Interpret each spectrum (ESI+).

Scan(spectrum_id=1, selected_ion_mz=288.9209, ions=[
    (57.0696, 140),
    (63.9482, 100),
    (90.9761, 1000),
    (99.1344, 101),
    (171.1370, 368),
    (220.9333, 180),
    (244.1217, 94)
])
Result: Unassigned. Observed at 10.6 min. Collision energy 35.

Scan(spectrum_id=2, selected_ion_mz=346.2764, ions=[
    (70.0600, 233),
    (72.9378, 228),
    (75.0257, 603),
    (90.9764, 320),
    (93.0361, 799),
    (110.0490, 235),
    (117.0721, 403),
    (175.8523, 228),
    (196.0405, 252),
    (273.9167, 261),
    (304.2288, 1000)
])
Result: Losses from the precursor: C3H6 to 304.2288. Tentative formulas, best first: C19H40NO2S+, score 0.08. Observed at 10.7 min. Collision energy 35.

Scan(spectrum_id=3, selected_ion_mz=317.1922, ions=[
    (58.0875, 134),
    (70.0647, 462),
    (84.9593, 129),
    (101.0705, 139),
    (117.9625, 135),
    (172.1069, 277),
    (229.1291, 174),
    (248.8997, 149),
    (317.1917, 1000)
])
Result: C12H25N6O4+; most likely C12H24N6O4 as [M+H]+. No structure assigned. A better scan would help confirm this. Confidence 0.74. Observed at 10.6 min. Collision energy 35.

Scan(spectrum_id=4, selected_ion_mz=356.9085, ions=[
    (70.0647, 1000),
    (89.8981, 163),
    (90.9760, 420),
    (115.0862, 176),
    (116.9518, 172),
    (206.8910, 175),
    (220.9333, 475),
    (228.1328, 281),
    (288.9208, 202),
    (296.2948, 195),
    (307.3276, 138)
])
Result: Not annotated. Observed at 10.6 min. Collision energy 35.

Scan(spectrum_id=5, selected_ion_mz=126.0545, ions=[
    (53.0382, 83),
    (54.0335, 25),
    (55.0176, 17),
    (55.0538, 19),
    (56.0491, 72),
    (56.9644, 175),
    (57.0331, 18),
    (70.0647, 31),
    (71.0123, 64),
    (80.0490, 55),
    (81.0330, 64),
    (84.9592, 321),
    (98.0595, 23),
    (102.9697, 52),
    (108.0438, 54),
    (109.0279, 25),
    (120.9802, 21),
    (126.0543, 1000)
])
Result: Losses from the precursor: H2O to 108.0438, CH3NO to 81.0330, CH2O2 to 80.0490. C6H8NO2+; most likely C6H7NO2 as [M+H]+. No structure assigned. Observed at 10.6 min. Collision energy 35.

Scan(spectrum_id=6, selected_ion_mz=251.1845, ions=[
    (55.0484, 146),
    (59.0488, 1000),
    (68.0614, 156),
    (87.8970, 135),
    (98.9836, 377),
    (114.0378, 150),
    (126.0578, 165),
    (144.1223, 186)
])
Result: The ion is C12H27O5+. A better scan would help confirm this. Some main peaks are unassigned, so the spectrum may be mixed. Observed at 10.5 min. Collision energy 35.

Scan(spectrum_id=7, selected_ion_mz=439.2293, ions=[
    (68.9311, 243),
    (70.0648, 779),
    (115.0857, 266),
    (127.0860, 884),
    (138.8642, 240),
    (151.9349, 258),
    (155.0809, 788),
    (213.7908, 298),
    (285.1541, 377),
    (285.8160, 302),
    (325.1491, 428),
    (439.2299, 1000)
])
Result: Ion formula probably C19H31N6O6+. This ion alone may not settle the call. Confidence 0.58. Observed at 10.7 min. Collision energy 35.

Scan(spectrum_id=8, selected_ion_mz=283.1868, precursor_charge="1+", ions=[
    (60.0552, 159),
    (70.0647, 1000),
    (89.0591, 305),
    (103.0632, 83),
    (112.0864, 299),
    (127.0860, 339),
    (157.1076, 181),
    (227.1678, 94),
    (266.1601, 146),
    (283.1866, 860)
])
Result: Losses from the precursor: NH3 to 266.1601. C12H23N6O2+; most likely C12H22N6O2 as [M+H]+. No structure assigned. Likely class: Carboxylic acids and derivatives. Confidence 0.84. Observed at 10.6 min. Collision energy 35.

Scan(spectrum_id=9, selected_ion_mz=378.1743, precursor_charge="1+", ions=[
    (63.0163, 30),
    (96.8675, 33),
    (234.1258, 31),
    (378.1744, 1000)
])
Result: The ion is C15H25N5NaO5+. This ion alone may not settle the call. Observed at 10.5 min. Collision energy 35.

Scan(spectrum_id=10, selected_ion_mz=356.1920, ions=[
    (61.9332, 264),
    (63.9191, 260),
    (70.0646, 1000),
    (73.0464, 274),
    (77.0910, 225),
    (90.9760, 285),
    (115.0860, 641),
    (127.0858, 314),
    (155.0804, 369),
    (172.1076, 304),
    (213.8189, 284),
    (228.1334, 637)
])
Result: C15H26N5O5+; most likely C15H25N5O5 as [M+H]+. No structure assigned. Likely class: Polypeptides. A better scan would help confirm this. Confidence 0.90. Observed at 10.6 min. Collision energy 35.

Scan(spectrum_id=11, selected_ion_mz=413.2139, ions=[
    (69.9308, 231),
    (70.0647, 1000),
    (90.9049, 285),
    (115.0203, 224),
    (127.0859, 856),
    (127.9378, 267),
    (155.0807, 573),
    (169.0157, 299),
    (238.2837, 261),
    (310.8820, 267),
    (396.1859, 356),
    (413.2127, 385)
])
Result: Losses from the precursor: NH3 to 396.1859. Ion formula probably C17H29N6O6+. A better scan would help confirm this. Confidence 0.79. Observed at 10.6 min. Collision energy 35.
Ranked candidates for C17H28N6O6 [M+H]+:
- CC(=O)NCC(=O)NC(C)C(=O)NC(CCC(N)=O)C(=O)N1CCCC1C(N)=O (in silico) 0.10
- CC(=O)NC(CCC(N)=O)C(=O)N1CCCC1C(=O)NC(CCC(N)=O)C(N)=O (in silico) 0.03
- none of these 0.87

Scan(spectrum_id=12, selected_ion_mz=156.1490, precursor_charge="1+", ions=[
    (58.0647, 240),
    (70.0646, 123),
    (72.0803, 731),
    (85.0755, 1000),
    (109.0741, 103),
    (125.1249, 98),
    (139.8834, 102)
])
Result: C8H18N3+; most likely C8H17N3 as [M+H]+. No structure assigned. Confidence 0.89. Observed at 10.6 min. Collision energy 35.

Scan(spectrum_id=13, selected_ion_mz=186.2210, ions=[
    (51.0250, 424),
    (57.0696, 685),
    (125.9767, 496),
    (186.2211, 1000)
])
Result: The ion is C12H28N+. Observed at 10.5 min. Collision energy 35.

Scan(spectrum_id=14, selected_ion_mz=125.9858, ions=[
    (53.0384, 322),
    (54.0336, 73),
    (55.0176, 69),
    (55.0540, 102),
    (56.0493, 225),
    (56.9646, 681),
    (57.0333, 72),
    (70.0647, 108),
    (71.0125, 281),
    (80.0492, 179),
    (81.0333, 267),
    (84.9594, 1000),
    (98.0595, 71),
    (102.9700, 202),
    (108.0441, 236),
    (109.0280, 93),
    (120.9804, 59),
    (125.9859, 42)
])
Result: Likely calcium adduct ion: CaC3H4NO2+. Confidence 0.60. The spectrum may be mixed. Observed at 10.6 min. Collision energy 35.

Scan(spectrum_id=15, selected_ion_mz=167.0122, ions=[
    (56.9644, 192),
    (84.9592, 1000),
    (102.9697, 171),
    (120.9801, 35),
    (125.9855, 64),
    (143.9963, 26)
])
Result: Likely inorganic or metal-containing ion. Confidence 0.80. Observed at 10.6 min. Collision energy 35.

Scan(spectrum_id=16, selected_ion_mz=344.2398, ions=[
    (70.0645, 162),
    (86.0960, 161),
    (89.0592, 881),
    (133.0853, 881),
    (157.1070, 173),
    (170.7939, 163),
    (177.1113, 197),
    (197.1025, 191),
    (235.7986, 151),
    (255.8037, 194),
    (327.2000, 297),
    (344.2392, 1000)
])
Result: Not annotated. The spectrum may be mixed. Observed at 10.6 min. Collision energy 35.

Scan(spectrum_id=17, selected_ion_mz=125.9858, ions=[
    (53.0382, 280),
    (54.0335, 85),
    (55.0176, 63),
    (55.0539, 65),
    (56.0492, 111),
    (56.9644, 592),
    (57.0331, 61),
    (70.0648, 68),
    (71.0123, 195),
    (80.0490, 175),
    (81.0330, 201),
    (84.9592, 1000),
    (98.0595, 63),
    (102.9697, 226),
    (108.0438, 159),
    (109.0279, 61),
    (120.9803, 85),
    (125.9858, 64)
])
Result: Likely calcium adduct ion: CaC3H4NO2+. Confidence 0.65. The spectrum may be mixed. Observed at 10.7 min. Collision energy 35.

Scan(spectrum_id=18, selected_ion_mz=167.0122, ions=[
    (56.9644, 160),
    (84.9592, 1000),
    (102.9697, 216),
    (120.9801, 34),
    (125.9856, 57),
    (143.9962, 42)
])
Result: Likely inorganic or metal-containing ion. Confidence 0.80. Observed at 10.7 min. Collision energy 35.

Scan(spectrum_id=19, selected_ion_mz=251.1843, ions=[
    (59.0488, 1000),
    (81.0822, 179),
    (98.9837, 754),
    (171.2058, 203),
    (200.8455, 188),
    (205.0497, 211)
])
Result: The ion is C12H27O5+. A better scan would help confirm this. Some main peaks are unassigned, so the spectrum may be mixed. Observed at 10.7 min. Collision energy 35.

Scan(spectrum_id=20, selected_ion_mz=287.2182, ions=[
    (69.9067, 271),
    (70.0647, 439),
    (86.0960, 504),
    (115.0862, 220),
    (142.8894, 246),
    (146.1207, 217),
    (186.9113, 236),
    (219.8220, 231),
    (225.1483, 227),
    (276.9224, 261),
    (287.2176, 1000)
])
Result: Ion formula probably C12H27N6O2+. A better scan would help confirm this. Observed at 10.7 min. Collision energy 35.

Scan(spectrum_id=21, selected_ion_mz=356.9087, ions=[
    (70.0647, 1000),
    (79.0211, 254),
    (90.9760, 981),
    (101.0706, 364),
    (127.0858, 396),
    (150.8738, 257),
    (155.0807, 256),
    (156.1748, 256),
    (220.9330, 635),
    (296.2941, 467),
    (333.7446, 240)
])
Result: No annotation. The spectrum may be mixed. Observed at 10.6 min. Collision energy 35.

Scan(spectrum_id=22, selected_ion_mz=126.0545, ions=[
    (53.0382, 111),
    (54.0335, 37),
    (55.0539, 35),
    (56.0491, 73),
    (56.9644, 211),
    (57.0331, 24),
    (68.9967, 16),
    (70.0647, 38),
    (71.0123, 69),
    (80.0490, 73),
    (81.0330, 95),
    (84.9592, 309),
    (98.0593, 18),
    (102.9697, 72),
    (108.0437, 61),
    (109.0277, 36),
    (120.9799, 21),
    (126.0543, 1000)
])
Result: Losses from the precursor: NH3 to 109.0277, H2O to 108.0437, CH3NO to 81.0330, CH2O2 to 80.0490. C6H8NO2+; most likely C6H7NO2 as [M+H]+. No structure assigned. Confidence 0.80. Observed at 10.6 min. Collision energy 35.
Ranked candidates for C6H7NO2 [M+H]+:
- 7-methyl-4H-1,4-oxazepin-5-one, CC1=CC(=O)NC=CO1 0.09
- 2-methyl-4H-1,4-oxazepin-5-one, CC1=CNC(=O)C=CO1 0.06
- Cc1occc(=O)c1N (in silico) 0.04
- 2-methyl-1,4-oxazepin-6-ol, CC1=CN=CC(O)=CO1 0.03
- Cc1c(N)occc1=O (in silico) 0.03
- none of these 0.75

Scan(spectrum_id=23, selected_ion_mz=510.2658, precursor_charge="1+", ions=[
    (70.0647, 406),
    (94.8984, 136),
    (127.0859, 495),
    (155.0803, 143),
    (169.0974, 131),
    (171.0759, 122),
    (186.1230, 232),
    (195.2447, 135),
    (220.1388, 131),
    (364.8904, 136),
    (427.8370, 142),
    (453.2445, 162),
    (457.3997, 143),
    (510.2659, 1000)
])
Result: No annotation. Observed at 10.6 min. Collision energy 35.

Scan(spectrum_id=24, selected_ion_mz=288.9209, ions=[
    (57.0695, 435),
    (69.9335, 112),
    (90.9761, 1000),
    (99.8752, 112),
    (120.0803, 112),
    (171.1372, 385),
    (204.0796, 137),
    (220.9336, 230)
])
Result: No annotation. Observed at 10.7 min. Collision energy 35.

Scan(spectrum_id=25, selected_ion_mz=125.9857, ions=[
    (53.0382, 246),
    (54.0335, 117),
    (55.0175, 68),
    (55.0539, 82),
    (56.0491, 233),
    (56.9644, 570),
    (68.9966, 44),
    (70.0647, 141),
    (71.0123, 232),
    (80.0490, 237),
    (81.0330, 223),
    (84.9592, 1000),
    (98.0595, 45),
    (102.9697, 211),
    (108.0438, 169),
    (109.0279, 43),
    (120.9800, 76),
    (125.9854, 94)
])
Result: Unassigned. The spectrum may be mixed. Observed at 10.6 min. Collision energy 35.

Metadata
Organism: Homo sapiens
Instrument: Obitrap ID-X Tribrid
Sample: method: HILIC, positive ESI, metabolomics; material: tibial bone; decomposition stage: Fresh; clinical group: deceased body donor; time: 2-10 days (fresh, pre-placement)
Data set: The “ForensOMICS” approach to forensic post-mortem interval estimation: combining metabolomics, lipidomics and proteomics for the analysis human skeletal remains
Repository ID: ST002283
